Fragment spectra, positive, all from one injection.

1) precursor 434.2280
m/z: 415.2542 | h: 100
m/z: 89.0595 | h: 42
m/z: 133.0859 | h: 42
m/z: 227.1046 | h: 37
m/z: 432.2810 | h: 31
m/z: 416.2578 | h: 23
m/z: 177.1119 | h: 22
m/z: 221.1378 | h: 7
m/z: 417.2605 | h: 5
Fragments with one fitting formula: 133.0859 C6H13O3+, 89.0595 C4H9O2+. Formula: undetermined. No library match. It comes off at 173 s.

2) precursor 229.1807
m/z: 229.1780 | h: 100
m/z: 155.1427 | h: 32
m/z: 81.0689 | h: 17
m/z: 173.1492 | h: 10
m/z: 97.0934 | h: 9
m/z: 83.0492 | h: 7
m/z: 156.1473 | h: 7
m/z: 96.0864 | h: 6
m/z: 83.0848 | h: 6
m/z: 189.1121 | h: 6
Tentative composition C13H25O3+. Confidence 0.75. It comes off at 306 s.
Peaks:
- 229.1780: C13H25O3+ (precursor)
- 155.1427: C10H19O+
- 83.0848: C6H11+
- 83.0492: C5H7O+
- 81.0689: C6H9+

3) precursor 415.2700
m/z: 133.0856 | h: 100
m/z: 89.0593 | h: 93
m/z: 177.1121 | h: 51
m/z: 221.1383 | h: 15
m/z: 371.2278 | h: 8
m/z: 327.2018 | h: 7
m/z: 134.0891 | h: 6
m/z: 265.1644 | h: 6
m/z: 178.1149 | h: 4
Fragments with one fitting formula: 89.0593 C4H9O2+. Formula candidates: C22H39O7+ (score 0.50, explains 76%). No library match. It comes off at 174 s.

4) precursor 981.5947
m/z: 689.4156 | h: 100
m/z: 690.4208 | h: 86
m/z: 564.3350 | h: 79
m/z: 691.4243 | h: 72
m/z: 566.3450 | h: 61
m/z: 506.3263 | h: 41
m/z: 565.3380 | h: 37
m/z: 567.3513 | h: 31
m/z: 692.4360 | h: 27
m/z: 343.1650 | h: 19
Tentatively the lipid LPE 18:1 (C23H46NO7P, [2M+Na]+). Another ion of the same compound would help confirm this. Confidence 0.52. It comes off at 331 s.

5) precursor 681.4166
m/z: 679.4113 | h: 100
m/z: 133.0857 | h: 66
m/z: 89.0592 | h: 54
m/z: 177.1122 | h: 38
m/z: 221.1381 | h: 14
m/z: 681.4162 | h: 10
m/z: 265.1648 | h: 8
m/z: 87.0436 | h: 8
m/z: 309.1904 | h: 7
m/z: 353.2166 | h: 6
Fragments with one fitting formula: 89.0592 C4H9O2+, 87.0436 C4H7O2+. Formula: undetermined. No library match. It comes off at 199 s.

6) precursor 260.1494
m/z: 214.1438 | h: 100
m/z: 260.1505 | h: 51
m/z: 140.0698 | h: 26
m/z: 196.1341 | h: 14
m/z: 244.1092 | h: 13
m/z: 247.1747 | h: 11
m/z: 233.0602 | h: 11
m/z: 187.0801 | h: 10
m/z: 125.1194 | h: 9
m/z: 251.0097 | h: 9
C12H22NO5+; most likely C12H21NO5 as [M+H]+. No structure assigned. Class: Carboxylic acids and derivatives. Confidence 0.86. It comes off at 130 s.
Peaks:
- 260.1505: C12H22NO5+ (precursor)
- 214.1438: C11H20NO3+
- 140.0698: C7H10NO2+

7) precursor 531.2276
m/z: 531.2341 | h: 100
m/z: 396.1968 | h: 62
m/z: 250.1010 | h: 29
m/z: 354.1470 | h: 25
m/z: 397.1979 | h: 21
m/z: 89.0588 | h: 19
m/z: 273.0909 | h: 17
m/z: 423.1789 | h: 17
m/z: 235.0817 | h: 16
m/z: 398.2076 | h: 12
Fragments with one fitting formula: 89.0588 C4H9O2+. Formula: undetermined. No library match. It comes off at 286 s.

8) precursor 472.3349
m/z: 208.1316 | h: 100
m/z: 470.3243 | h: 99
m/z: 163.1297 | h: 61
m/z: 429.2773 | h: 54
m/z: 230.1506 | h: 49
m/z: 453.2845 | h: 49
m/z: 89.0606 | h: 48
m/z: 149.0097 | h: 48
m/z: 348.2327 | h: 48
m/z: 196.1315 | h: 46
Fragments with one fitting formula: 89.0606 C4H9O2+. Formula: undetermined. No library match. It comes off at 290 s.

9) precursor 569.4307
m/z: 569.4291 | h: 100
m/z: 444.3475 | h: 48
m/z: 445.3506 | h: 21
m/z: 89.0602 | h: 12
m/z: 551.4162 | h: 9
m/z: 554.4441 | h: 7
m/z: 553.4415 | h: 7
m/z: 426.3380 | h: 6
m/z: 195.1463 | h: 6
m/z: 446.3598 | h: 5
Fragments with one fitting formula: 89.0602 C4H9O2+. Formula: undetermined. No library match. It comes off at 417 s.

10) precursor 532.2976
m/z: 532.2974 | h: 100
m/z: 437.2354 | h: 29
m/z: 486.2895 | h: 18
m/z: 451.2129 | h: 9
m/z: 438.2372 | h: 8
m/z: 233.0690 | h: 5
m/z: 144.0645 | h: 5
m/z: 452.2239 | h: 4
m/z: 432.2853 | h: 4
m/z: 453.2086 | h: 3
Precursor loses CH2O2 to 486.2895. Fragments with one fitting formula: 144.0645 C6H10NO3+. Formula: undetermined. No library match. It comes off at 165 s.

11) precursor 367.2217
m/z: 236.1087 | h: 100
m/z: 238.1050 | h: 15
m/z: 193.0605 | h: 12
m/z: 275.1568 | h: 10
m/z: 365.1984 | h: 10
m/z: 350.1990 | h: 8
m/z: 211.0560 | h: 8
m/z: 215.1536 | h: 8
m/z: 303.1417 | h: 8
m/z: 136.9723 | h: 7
Formula: undetermined. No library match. It comes off at 286 s.

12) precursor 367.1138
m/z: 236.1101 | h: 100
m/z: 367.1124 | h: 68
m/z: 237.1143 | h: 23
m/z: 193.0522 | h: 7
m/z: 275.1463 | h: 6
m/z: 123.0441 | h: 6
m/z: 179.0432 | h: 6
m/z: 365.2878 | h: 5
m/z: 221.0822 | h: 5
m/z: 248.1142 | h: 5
Fragments with one fitting formula: 123.0441 C7H7O2+. Formula candidates: C17H23N2O3S2+ (score 0.17, explains 81%). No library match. It comes off at 287 s.

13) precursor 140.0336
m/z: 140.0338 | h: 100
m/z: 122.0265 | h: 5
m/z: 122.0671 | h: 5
Tentative composition C6H6NO3+. This scan alone may not settle the call. It comes off at 50 s.

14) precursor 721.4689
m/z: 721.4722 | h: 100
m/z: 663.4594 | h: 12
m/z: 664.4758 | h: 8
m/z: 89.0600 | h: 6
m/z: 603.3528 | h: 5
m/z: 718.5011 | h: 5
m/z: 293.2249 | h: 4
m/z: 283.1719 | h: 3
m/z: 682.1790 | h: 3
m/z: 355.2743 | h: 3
Tentative composition C35H70NaO13+. This scan alone may not settle the call. It comes off at 416 s.

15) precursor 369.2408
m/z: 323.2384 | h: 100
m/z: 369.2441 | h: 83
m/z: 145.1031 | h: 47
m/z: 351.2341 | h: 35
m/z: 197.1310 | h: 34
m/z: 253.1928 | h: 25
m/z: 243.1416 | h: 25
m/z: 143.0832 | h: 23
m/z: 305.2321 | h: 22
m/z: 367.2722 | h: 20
Ion formula C24H33O3+; adduct and structure open. This scan alone may not settle the call. It comes off at 306 s.

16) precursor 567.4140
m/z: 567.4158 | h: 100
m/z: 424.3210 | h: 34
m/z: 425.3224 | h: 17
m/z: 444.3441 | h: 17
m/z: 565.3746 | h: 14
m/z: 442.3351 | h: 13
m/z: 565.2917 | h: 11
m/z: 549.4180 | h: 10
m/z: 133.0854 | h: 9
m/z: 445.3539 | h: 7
Tentative composition C35H55N2O4+. This scan alone may not settle the call. It comes off at 406 s.

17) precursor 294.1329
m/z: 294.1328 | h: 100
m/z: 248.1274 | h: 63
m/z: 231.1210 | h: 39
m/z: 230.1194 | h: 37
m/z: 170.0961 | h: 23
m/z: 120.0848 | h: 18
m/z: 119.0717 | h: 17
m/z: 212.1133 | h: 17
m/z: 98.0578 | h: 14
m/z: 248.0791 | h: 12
C15H20NO5+; most likely C15H19NO5 as [M+H]+. No structure assigned. It comes off at 151 s.

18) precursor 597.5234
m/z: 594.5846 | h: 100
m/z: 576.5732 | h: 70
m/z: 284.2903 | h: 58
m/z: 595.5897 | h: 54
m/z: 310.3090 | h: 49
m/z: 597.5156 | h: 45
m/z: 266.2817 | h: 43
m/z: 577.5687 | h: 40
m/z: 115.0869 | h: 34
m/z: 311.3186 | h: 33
Fragments with one fitting formula: 115.0869 C5H11N2O+. Formula: undetermined. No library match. It comes off at 512 s.

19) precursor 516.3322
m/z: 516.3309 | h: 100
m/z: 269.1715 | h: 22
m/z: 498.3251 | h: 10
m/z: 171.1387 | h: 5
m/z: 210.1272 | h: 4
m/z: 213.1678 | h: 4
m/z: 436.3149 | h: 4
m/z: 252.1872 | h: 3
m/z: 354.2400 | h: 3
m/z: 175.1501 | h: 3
Fragments with one fitting formula: 171.1387 C10H19O2+. Formula: undetermined. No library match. It comes off at 306 s.

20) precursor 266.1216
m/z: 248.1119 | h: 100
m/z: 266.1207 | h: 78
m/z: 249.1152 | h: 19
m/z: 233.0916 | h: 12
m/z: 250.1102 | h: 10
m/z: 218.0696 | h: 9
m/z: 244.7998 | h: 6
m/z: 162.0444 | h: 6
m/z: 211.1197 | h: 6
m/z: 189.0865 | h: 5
Formula candidates: C10H20NO7+ (score 0.22, explains 21%). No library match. It comes off at 270 s.

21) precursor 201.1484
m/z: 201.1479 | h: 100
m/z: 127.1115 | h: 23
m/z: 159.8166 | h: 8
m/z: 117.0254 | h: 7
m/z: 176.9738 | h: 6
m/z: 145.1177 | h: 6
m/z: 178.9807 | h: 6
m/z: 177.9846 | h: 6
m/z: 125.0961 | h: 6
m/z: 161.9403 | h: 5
Tentative composition C11H21O3+. It comes off at 259 s.

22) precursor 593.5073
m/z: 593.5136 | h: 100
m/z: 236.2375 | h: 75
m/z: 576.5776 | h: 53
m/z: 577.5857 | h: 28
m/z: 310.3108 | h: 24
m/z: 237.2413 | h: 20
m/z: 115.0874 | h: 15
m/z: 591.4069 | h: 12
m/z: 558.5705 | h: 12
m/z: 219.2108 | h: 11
Fragments with one fitting formula: 115.0874 C5H11N2O+. Formula: undetermined. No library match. It comes off at 577 s.

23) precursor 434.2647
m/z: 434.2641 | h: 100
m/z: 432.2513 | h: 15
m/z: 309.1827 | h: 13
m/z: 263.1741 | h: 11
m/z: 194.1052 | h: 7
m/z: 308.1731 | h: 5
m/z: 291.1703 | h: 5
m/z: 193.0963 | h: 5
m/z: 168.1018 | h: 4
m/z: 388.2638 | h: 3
Tentative composition C23H36N3O5+. This scan alone may not settle the call. Confidence 0.90. It comes off at 225 s.
Peaks:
- 434.2641: C23H36N3O5+ (precursor)
- 309.1827: C21H25O2+
- 308.1731: C16H24N2O4+•
- 291.1703: C16H23N2O3+
- 263.1741: C15H23N2O2+
- 194.1052: C10H14N2O2+•
- 193.0963: C10H13N2O2+
- 168.1018: C9H14NO2+

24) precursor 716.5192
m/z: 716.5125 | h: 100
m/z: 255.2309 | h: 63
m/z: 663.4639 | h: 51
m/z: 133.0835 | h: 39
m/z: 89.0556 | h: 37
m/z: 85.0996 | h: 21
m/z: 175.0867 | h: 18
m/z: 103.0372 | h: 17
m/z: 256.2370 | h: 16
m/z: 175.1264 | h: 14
Tentative composition C35H74NO13+. This scan alone may not settle the call. It comes off at 416 s.

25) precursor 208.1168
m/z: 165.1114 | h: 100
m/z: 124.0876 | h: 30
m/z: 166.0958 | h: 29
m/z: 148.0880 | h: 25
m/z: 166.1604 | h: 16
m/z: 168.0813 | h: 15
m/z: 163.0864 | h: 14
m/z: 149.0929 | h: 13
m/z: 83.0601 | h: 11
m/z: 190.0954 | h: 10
Precursor loses HNCO to 165.1114. Fragments with one fitting formula: 83.0601 C4H7N2+. Formula: undetermined. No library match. It comes off at 566 s.

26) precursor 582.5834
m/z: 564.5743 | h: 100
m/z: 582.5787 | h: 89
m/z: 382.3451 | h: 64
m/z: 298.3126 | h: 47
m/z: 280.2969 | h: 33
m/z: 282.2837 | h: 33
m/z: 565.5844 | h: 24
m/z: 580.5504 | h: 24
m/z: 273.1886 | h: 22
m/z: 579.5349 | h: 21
Ion formula C37H76NO3+; adduct and structure open. This scan alone may not settle the call. It comes off at 546 s.

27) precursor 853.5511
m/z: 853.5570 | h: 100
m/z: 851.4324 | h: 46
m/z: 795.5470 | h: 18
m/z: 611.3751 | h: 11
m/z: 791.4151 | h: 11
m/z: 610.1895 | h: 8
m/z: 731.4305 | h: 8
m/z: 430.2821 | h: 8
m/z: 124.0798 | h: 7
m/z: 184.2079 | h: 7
Formula: undetermined. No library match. It comes off at 413 s.

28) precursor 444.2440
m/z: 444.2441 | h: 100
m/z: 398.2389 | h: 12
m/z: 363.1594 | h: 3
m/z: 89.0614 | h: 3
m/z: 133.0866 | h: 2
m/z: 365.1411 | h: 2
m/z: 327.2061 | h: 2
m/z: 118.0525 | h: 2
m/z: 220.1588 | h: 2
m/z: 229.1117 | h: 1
Precursor loses CH2O2 to 398.2389. Fragments with one fitting formula: 133.0866 C6H13O3+. Formula: undetermined. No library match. It comes off at 152 s.

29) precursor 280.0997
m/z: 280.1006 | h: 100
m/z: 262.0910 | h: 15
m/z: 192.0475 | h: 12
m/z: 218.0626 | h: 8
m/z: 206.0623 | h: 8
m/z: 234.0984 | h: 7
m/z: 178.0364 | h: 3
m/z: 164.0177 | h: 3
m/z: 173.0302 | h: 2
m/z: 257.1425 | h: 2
Tentative composition C14H18NO3S+. This scan alone may not settle the call. It comes off at 271 s.

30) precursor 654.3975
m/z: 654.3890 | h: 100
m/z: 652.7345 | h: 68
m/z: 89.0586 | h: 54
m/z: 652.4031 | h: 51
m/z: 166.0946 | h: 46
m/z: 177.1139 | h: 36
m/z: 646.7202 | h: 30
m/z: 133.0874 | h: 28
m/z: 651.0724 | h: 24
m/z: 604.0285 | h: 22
Fragments with one fitting formula: 89.0586 C4H9O2+. Formula: undetermined. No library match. It comes off at 374 s.

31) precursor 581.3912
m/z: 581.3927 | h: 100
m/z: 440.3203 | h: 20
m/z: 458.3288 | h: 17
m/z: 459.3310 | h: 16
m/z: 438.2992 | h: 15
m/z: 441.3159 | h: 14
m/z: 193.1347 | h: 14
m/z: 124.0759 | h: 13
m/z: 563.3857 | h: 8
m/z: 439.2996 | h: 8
Fragments with one fitting formula: 124.0759 C7H10NO+. Formula: undetermined. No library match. It comes off at 347 s.

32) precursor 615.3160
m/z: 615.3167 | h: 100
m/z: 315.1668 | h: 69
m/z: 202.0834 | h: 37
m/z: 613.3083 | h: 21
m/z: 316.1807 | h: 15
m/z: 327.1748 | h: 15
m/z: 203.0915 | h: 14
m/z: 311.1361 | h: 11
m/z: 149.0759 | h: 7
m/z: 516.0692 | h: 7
C33H44N4NaO6+; most likely C33H44N4O6 as [M+Na]+. No structure assigned. Class: Tetrapyrroles and derivatives. Another ion of the same compound would help confirm this. Confidence 0.88. It comes off at 371 s.
Peaks:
- 615.3167: C33H44N4NaO6+ (precursor)
- 327.1748: C24H23O+
- 316.1807: C21H22N3+
- 202.0834: C10H13NNaO2+

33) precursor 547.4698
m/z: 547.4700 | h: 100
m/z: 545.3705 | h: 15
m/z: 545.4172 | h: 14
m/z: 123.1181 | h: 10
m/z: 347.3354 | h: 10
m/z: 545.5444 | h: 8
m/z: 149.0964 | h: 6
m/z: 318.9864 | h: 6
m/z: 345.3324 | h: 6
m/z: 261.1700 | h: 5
Tentative composition C33H64NaO4+. Another ion of the same compound would help confirm this. It comes off at 553 s.

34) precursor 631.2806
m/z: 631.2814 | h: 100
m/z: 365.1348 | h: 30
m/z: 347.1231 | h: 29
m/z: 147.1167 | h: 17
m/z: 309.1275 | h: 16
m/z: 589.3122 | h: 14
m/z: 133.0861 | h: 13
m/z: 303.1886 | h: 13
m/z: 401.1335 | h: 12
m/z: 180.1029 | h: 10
Fragments with one fitting formula: 147.1167 C11H15+, 133.0861 C6H13O3+. Formula: undetermined. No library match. It comes off at 293 s.

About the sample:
Organism or sample type: Homo sapiens
Mass spectrometer: maXis
Study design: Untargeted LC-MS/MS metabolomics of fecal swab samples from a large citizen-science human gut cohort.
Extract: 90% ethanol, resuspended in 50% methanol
Material: feces
Clinical group: unhealthy (not otherwise specified)
Study: AmericanGut3K dataset
MassIVE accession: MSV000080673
